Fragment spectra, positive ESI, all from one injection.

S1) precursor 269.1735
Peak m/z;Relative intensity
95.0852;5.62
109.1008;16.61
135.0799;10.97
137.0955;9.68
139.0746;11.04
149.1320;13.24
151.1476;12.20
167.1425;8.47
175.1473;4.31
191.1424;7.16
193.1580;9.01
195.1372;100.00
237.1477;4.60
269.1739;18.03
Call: Small ions: 167.1425 C11H19O+, 151.1476 C11H19+, 149.1320 C11H17+, 137.0955 C9H13O+, 135.0799 C9H11O+, 109.1008 C8H13+, 95.0852 C7H11+. Elutes at 587 s.

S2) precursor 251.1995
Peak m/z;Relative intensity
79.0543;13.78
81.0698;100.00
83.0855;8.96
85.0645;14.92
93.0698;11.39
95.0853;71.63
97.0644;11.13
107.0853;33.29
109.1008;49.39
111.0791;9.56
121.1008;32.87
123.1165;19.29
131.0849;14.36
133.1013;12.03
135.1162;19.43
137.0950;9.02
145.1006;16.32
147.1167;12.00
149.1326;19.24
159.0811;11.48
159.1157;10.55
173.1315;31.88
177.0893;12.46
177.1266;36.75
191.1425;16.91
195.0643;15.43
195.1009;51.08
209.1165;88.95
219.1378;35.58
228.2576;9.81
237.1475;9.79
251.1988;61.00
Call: Small ions: 147.1167 C11H15+, 135.1162 C10H15+, 123.1165 C9H15+, 121.1008 C9H13+, 109.1008 C8H13+, 107.0853 C8H11+, 97.0644 C6H9O+, 95.0853 C7H11+, 93.0698 C7H9+, 85.0645 C5H9O+, 83.0855 C6H11+, 81.0698 C6H9+, 79.0543 C6H7+. Elutes at 583 s.

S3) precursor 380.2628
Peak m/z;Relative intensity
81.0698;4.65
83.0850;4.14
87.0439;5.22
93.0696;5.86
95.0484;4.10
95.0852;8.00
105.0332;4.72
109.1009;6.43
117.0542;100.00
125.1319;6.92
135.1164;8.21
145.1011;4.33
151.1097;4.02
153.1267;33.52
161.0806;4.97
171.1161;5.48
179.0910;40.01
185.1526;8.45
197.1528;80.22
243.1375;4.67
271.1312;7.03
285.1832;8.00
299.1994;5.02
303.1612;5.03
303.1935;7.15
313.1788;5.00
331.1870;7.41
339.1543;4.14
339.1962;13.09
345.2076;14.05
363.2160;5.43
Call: Small ions: 171.1161 C13H15+, 153.1267 C10H17O+, 135.1164 C10H15+, 125.1319 C9H17+, 117.0542 C5H9O3+, 109.1009 C8H13+, 95.0852 C7H11+, 93.0696 C7H9+, 87.0439 C4H7O2+. Elutes at 587 s.

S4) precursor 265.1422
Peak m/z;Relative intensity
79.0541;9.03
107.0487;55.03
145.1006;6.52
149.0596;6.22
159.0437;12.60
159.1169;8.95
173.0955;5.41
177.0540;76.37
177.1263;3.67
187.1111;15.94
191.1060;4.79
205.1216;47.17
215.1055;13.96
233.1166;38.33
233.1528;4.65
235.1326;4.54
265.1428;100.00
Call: Small ions: 145.1006 C11H13+, 107.0487 C7H7O+, 79.0541 C6H7+. Elutes at 588 s.

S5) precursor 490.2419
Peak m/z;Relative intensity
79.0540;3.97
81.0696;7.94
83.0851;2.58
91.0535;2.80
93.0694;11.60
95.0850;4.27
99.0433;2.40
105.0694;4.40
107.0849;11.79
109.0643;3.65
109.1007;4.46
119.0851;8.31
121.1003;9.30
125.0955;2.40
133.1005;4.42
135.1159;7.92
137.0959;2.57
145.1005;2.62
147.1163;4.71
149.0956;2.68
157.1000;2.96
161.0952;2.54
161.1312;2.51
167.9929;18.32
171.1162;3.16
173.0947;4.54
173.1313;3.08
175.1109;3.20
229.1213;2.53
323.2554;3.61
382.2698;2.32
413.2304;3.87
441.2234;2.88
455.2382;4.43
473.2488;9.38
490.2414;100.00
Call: Small ions: 173.1313 C13H17+, 171.1162 C13H15+, 157.1000 C12H13+, 149.0956 C10H13O+, 147.1163 C11H15+, 145.1005 C11H13+, 137.0959 C9H13O+, 135.1159 C10H15+, 133.1005 C10H13+, 125.0955 C8H13O+, 121.1003 C9H13+, 119.0851 C9H11+, 109.1007 C8H13+, 109.0643 C7H9O+, 107.0849 C8H11+, 105.0694 C8H9+, 99.0433 C5H7O2+, 95.0850 C7H11+, 93.0694 C7H9+, 91.0535 C7H7+, 83.0851 C6H11+, 81.0696 C6H9+, 79.0540 C6H7+. Elutes at 590 s.

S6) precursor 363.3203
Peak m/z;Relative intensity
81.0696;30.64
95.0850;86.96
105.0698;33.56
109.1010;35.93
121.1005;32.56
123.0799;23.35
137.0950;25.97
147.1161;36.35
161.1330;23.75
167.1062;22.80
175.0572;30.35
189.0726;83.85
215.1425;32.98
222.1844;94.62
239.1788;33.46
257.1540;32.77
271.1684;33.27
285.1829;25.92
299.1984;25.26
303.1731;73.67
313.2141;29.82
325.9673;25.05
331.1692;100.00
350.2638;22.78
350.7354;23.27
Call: Small ions: 147.1161 C11H15+, 123.0799 C8H11O+, 121.1005 C9H13+, 109.1010 C8H13+, 105.0698 C8H9+, 95.0850 C7H11+, 81.0696 C6H9+. Elutes at 586 s.

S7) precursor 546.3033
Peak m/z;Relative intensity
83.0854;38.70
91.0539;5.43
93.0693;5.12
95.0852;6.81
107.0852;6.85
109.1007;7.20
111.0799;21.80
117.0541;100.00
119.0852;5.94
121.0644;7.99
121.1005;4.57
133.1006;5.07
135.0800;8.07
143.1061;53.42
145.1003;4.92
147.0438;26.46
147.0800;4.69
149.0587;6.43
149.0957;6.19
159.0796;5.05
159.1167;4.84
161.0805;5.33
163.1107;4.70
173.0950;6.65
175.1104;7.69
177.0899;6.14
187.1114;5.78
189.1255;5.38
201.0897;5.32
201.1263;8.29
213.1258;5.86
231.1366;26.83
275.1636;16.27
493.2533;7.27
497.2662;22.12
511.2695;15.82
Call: Small ions: 161.0805 C7H13O4+, 149.0957 C10H13O+, 143.1061 C8H15O2+, 135.0800 C9H11O+, 133.1006 C10H13+, 121.0644 C8H9O+, 119.0852 C9H11+, 117.0541 C5H9O3+, 111.0799 C7H11O+, 109.1007 C8H13+, 107.0852 C8H11+, 95.0852 C7H11+, 93.0693 C7H9+, 91.0539 C7H7+, 83.0854 C6H11+. Elutes at 591 s.

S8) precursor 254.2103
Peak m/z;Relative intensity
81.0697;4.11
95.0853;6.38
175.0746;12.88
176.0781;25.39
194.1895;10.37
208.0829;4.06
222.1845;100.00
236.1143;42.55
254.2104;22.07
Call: Small ions: 95.0853 C7H11+. Elutes at 585 s.

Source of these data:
Source given for the study: environmental samples
Acquired on: Q Exactive
Sample: material: soil dissolved organic matter; method: C18 reverse phase, positive mode, Q Exactive; setting: Amazon rain-forest soil; extract: solid phase extraction (PPL), methanol
Title: Soil DOM
Keywords: DOM, Dissolved Organic Matter, Environmnetal Metabolomics, Soil
